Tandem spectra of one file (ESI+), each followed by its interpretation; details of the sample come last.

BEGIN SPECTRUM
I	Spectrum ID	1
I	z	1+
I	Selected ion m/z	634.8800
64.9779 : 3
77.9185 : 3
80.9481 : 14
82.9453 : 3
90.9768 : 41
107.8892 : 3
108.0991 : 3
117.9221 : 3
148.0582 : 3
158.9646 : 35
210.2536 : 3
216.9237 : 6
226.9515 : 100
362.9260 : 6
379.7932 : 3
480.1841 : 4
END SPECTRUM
Reads as inorganic or metal-containing ion. Eluted at 493 s.

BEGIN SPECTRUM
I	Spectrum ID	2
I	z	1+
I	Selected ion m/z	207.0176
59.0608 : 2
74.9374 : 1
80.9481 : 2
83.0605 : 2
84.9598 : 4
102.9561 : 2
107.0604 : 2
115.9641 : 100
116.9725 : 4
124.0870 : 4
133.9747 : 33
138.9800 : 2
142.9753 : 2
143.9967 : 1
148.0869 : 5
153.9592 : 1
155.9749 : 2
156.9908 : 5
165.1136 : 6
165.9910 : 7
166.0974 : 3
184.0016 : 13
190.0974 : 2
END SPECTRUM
Reads as inorganic or metal-containing ion. This scan alone may not settle the call. Eluted at 494 s.

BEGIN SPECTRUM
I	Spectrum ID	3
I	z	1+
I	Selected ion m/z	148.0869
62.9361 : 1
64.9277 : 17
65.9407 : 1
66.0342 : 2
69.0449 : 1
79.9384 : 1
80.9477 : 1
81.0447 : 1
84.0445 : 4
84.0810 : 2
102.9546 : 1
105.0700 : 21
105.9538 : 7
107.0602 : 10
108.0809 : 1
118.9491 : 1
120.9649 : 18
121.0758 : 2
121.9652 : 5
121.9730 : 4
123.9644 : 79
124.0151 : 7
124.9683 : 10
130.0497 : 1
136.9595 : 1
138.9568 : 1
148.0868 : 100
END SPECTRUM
The ion is C8H10N3+. Possibly formed in the source. Eluted at 494 s.

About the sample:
Mass spectrometer: Q Exactive
Preparation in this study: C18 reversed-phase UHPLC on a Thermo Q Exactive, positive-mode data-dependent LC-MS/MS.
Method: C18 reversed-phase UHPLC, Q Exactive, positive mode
Run type: standard
Material: standard mix
Study: EMP 500 Metabolomics
